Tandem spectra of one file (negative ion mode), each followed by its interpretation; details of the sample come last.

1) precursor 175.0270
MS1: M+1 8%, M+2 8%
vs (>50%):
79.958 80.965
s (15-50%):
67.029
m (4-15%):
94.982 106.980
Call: Likely inorganic or metal-containing ion. tR 0.8 min.

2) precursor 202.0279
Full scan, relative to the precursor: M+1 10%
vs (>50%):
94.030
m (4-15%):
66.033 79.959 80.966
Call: Ranked ion formulas (unconfirmed): C6H8N3O3S- (80% of fragment height). If right, neutral C6H9N3O3S, [M-H]-. If C6H8N3O3S-: main product ions: 94.030 C5H4NO-, 80.966 HO3S-. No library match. tR 0.8 min.

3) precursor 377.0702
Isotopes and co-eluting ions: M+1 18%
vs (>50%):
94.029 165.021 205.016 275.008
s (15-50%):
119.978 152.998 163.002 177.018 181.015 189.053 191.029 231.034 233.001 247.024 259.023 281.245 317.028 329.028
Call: No formula scored well. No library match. tR 0.8 min.

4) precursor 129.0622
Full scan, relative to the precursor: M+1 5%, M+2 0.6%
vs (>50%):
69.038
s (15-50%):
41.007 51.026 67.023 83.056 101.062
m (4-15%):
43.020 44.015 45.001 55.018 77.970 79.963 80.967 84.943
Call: No formula scored well. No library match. tR 0.9 min.

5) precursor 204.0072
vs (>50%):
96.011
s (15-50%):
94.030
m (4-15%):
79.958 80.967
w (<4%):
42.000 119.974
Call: Ranked ion formulas (unconfirmed): C5H6N3O4S- (60% of fragment height). If right, neutral C5H7N3O4S, [M-H]-. If C5H6N3O4S-: peaks explained: 96.011 C4H2NO2-, 94.030 C5H4NO-, 80.967 HO3S-. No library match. tR 0.9 min.

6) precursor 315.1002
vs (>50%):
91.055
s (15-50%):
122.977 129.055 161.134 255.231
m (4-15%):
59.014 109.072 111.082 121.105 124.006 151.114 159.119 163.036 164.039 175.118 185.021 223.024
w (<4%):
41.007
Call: By mass alone: 121.105 C9H13-, 59.014 C2H3O2-. No formula scored well. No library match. The spectrum may be mixed. tR 0.9 min.

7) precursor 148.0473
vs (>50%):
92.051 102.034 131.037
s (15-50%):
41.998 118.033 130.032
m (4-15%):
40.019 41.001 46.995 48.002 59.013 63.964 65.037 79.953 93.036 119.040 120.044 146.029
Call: By mass alone: 40.019 C2H2N-. No formula scored well. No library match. tR 0.9 min.

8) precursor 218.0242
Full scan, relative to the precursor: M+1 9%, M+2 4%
vs (>50%):
80.965 [HO3S-]
s (15-50%):
79.956 133.992 [C3H4NO3S-]
m (4-15%):
190.013
Call: Ion C6H8N3O4S-, likely [M-H]- of C6H9N3O4S; structure open. tR 0.9 min.

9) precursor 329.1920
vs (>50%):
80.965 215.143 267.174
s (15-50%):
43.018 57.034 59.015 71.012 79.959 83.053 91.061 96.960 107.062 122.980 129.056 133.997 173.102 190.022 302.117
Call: By mass alone: 59.015 C2H3O2-, 57.034 C3H5O-, 43.018 C2H3O-. No formula scored well. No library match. tR 0.9 min.

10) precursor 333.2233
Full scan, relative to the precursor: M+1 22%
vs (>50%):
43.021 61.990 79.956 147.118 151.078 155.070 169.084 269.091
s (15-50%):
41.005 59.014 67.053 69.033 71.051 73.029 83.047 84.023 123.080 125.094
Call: By mass alone: 73.029 C3H5O2-, 59.014 C2H3O2-, 43.021 C2H3O-, 41.005 C2HO-. No formula scored well. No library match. tR 0.9 min.

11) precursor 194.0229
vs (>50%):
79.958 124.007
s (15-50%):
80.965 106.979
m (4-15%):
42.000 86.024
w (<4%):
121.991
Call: Ranked ion formulas (unconfirmed): C4H8N3O4S- (82% of fragment height). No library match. tR 0.9 min.

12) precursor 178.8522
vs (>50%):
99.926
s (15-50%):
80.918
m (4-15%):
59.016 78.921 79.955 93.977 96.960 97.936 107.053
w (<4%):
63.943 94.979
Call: Likely inorganic or metal-containing ion. tR 0.9 min.

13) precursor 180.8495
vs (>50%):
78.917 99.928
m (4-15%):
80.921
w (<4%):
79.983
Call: Likely inorganic or metal-containing ion. tR 0.9 min.

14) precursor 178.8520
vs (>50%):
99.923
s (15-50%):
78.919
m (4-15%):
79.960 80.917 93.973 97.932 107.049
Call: Likely inorganic or metal-containing ion. tR 0.9 min.

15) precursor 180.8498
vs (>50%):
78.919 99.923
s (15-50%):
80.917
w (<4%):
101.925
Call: Likely inorganic or metal-containing ion. tR 0.9 min.

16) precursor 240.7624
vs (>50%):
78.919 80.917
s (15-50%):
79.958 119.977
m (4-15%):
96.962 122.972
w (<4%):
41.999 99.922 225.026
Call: Likely inorganic or metal-containing ion. tR 0.9 min.

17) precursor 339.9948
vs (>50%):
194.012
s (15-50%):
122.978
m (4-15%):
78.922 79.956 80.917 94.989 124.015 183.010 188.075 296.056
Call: Ranked ion formulas (unconfirmed): C13H10NO6S2- (63% of fragment height). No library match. tR 0.9 min.

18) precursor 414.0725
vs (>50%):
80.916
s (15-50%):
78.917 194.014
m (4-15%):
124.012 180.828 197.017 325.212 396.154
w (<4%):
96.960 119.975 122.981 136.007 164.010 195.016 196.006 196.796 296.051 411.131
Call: Likely inorganic or metal-containing ion. This scan alone may not settle the call. tR 0.9 min.

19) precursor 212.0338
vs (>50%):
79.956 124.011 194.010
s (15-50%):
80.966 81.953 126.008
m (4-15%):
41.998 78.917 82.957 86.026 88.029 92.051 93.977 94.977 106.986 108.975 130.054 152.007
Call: By mass alone: 86.026 C3H4NO2-. No formula scored well. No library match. tR 1.0 min.

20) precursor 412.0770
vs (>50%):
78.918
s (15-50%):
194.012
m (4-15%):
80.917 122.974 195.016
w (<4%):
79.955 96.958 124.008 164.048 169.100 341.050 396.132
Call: Likely inorganic or metal-containing ion. tR 1.0 min.

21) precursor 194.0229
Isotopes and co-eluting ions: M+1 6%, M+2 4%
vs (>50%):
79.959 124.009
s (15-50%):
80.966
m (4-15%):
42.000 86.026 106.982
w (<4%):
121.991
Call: Ranked ion formulas (unconfirmed): C4H8N3O4S- (95% of fragment height). If right, neutral C4H9N3O4S, [M-H]-. If C4H8N3O4S-: peaks explained: 124.009 C2H6NO3S-, 106.982 C2H3O3S-, 86.026 C3H4NO2-, 80.966 HO3S-, 42.000 CNO-. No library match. tR 1.0 min.

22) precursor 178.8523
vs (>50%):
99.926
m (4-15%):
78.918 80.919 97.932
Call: Likely inorganic or metal-containing ion. tR 1.0 min.

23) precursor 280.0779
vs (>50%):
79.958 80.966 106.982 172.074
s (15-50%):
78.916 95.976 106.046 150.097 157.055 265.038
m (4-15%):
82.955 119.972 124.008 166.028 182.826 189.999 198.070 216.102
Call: Ranked ion formulas (unconfirmed): C9H18N3O3S2- (65% of fragment height). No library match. tR 1.0 min.

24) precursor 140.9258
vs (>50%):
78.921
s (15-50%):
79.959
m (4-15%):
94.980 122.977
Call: Likely inorganic or metal-containing ion. tR 1.0 min.

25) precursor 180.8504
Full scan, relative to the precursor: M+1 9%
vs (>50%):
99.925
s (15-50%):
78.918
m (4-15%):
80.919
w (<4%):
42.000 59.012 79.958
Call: Likely inorganic or metal-containing ion. tR 1.0 min.

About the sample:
Organism or sample type: Haliotis discus hannai
Mass spectrometer: ABI Sciex 5600 TripleTOF
Study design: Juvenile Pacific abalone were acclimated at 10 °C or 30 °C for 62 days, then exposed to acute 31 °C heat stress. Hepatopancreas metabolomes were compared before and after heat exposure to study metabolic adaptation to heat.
Treatment: 31 °C acute heat for 3 hours
Acclimation: 30 °C for 62 days
Method: negative ion mode, HILIC
Material: hepatopancreas
Sample: chromatography: HILIC; Acquity UPLC BEH Amide (100 x 2.1mm, 1.7µm)
Dataset: Metabolomics Adaptation of Juvenile Pacific Abalone Haliotis discus hannai to Heat Stress
Repository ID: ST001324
